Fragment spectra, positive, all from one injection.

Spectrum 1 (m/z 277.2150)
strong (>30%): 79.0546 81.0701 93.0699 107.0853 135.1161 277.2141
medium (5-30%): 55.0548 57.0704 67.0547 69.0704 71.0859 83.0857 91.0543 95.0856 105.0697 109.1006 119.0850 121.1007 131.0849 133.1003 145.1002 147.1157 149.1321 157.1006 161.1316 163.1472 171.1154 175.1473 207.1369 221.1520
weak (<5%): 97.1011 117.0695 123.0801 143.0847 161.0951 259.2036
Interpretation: Formula candidates: C18H29O2+ (score 0.72, explains 79%). Under C18H29O2+: fragments: 149.1321 C11H17+, 131.0849 C10H11+, 121.1007 C9H13+, 119.0850 C9H11+, 109.1006 C8H13+, 107.0853 C8H11+, 105.0697 C8H9+, 95.0856 C7H11+, 93.0699 C7H9+, 91.0543 C7H7+, 83.0857 C6H11+, 81.0701 C6H9+, 79.0546 C6H7+, 71.0859 C5H11+, 69.0704 C5H9+, 67.0547 C5H7+, 57.0704 C4H9+, 55.0548 C4H7+. It comes off at 221 s.

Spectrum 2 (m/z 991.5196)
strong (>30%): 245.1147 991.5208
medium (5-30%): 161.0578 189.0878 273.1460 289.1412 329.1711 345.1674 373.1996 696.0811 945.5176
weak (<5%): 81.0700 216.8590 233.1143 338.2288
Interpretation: Losses from the precursor: CH2O2 to 945.5176. Low-mass fragments fit 81.0700 C6H9+. It comes off at 201 s.

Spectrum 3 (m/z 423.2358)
strong (>30%): 423.2357 [C21H36NaO7+ (precursor)]
medium (5-30%): 96.0188 97.0265 [C3H6NaO2+] 113.0211 [C3H6NaO3+] 156.0399 169.0473 [C6H10NaO4+] 239.1253 [C11H20NaO4+ loss of C10H16O3] 281.1360 [C13H22NaO5+ loss of C8H14O2] 321.1680 [C16H26NaO5+ loss of C5H10O2] 336.1919 405.2250 [C21H34NaO6+ loss of H2O]
weak (<5%): 63.0894 136.8782 166.1312 183.0633 [C7H12NaO4+] 225.1100 [C10H18NaO4+ loss of C11H18O3] 245.2575 260.9321 273.1813 309.2847 319.1876 [C17H28NaO4+ loss of C4H8O3] 377.1937 [C19H30NaO6+ loss of C2H6O] 381.6609 406.2340
Interpretation: C21H36NaO7+; most likely C21H36O7 as [M+Na]+. No structure assigned. It comes off at 189 s.

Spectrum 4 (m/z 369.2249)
strong (>30%): 281.1355 [C13H22NaO5+ loss of C5H12O] 369.2243 [C18H34NaO6+ (precursor)]
medium (5-30%): 195.0994 [C9H16NaO3+ loss of C9H18O3] 207.0993 [C10H16NaO3+ loss of C8H18O3]
weak (<5%): 58.9077 81.0702 [C6H9+] 88.8616 97.0260 [C3H6NaO2+] 137.0592 156.9635 181.1200 [C9H18NaO2+ loss of C9H16O4] 225.1095 [C10H18NaO4+ loss of C8H16O2] 277.1819 351.2130 [C18H32NaO5+ loss of H2O]
Interpretation: C18H34NaO6+; most likely C18H34O6 as [M+Na]+. No structure assigned. It comes off at 184 s.

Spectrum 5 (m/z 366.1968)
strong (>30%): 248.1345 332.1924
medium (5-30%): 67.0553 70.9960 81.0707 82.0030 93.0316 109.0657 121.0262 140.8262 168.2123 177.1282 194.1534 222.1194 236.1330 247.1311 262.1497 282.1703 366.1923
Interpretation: Tentative composition C18H30NaO6+. What was isolated is the M+1 isotope of that ion. It comes off at 210 s.

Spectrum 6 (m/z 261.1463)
strong (>30%): 261.1479 [C14H22NaO3+ (precursor)]
medium (5-30%): 55.0552 [C4H7+] 81.0704 [C6H9+ loss of C8H13NaO3] 93.0174 95.0499 [C6H7O+ loss of C8H15NaO2] 97.0660 [C6H9O+ loss of C8H13NaO2] 105.0704 [C8H9+ loss of C6H13NaO3] 119.0859 [C9H11+ loss of C5H11NaO3] 133.1010 [C10H13+ loss of C4H9NaO3] 145.1010 [C11H13+ loss of C3H9NaO3] 159.1164 192.9622 193.9707 237.9088 237.9607 243.1733
Interpretation: Tentative composition C14H22NaO3+. It comes off at 197 s.

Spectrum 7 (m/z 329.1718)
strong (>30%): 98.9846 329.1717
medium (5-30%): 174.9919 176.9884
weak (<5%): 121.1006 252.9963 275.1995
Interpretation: Tentative composition C18H26NaO4+. A better scan would help confirm this. It comes off at 214 s.

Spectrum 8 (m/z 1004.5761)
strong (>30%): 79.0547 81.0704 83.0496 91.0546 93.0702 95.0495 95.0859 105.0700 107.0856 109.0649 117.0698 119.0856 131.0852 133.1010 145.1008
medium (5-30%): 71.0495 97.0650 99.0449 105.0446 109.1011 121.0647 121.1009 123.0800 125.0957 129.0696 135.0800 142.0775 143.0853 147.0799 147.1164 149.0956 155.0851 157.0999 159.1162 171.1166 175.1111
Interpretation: Low-mass fragments fit 105.0700 C8H9+, 95.0859 C7H11+, 93.0702 C7H9+, 91.0546 C7H7+, 81.0704 C6H9+, 79.0547 C6H7+. It comes off at 194 s.

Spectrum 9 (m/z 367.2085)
strong (>30%): 207.0987 [C10H16NaO3+ loss of C8H16O3] 367.2082 [C18H32NaO6+ (precursor)]
medium (5-30%): 205.1198 [C11H18NaO2+ loss of C7H14O4] 221.1145 [C11H18NaO3+ loss of C7H14O3] 333.2027
weak (<5%): 135.0777 279.1190
Interpretation: Tentative composition C18H32NaO6+. It comes off at 221 s.
Candidates for C18H32O6 [M+Na]+, with the chance of each: CCCCCC(OO)C1CC(C=CCCCCCCC(=O)O)OO1 (in silico) (0.14) | none of these (0.86)

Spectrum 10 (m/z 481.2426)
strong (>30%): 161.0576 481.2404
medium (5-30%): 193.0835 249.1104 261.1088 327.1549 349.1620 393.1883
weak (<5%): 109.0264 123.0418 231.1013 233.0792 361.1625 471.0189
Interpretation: Formula candidates: C23H38NaO9+ (score 0.17, explains 90%). It comes off at 181 s.

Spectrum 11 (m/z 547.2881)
strong (>30%): 547.2855 [C28H44NaO9+ (precursor)]
medium (5-30%): 161.0571 [C8H10NaO2+] 231.0986 [C12H16NaO3+] 245.1148 [C13H18NaO3+] 315.1563 [C17H24NaO4+] 331.1508 [C17H24NaO5+]
weak (<5%): 50.9900 106.0396 173.7988 207.1003 [C10H16NaO3+] 277.1406 [C14H22NaO4+] 313.1422 [C17H22NaO4+] 343.1875 [C19H28NaO4+] 405.1109 513.2819
Interpretation: C28H44NaO9+; most likely C28H44O9 as [M+Na]+. No structure assigned. Another ion of the same compound would help confirm this. It comes off at 186 s.

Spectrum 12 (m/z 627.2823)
strong (>30%): 523.2708 583.2947 [C34H39N4O5+ loss of CO2] 627.2815 [C35H39N4O7+ (precursor)]
medium (5-30%): 238.1469 239.1550 [C16H19N2+] 467.2436 479.2813 495.2738 496.2856 [C33H38NO3+ loss of C2HN3O4] 505.2614 540.2687 567.2637 [C33H35N4O5+ loss of C2H4O2] 609.2700 [C35H37N4O6+ loss of H2O]
weak (<5%): 50.9684 96.0008 101.1338 [C7H17+] 167.0034 192.9021 282.1588 352.2997 381.6737 482.0203
Interpretation: C35H39N4O7+; most likely C35H38N4O7 as [M+H]+. No structure assigned. It comes off at 217 s.

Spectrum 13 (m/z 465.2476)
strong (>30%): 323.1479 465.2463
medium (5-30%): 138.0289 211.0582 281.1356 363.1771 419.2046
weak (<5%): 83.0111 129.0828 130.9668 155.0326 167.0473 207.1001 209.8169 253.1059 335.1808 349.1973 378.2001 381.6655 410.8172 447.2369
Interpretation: Tentative composition C25H37O8+. A better scan would help confirm this. It comes off at 217 s.

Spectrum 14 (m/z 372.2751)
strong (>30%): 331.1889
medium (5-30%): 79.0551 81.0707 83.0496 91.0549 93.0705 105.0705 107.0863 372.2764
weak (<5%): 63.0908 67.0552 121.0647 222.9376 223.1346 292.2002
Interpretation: Tentative composition C20H38NO5+. Another ion of the same compound would help confirm this. Much of the strong signal is not assigned to this ion. It comes off at 188 s.

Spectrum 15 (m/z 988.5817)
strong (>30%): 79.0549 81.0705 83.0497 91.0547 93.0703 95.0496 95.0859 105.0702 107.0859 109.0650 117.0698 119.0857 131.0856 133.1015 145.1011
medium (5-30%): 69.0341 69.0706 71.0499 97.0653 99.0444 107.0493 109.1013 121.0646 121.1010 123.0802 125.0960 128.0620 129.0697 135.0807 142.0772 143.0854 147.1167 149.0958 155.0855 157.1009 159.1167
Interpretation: Low-mass fragments fit 133.1015 C10H13+, 109.1013 C8H13+, 107.0859 C8H11+, 105.0702 C8H9+, 95.0859 C7H11+, 93.0703 C7H9+, 91.0547 C7H7+, 81.0705 C6H9+, 79.0549 C6H7+, 69.0706 C5H9+. It comes off at 209 s.

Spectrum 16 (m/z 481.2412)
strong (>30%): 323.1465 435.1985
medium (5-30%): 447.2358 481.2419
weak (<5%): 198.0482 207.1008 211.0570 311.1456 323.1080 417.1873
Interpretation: Formula candidates: C23H38NaO9+ (score 0.24, explains 94%). Losses from the precursor: C2H6O to 435.1985. It comes off at 212 s.

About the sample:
Species: Alocasia macrorrhizos
MS platform: Q Exactive
Material: leaves
Method: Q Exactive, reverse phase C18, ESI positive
Extract: ethyl acetate (100%)
Data set: sdiv ecometabolomics toydataset
MassIVE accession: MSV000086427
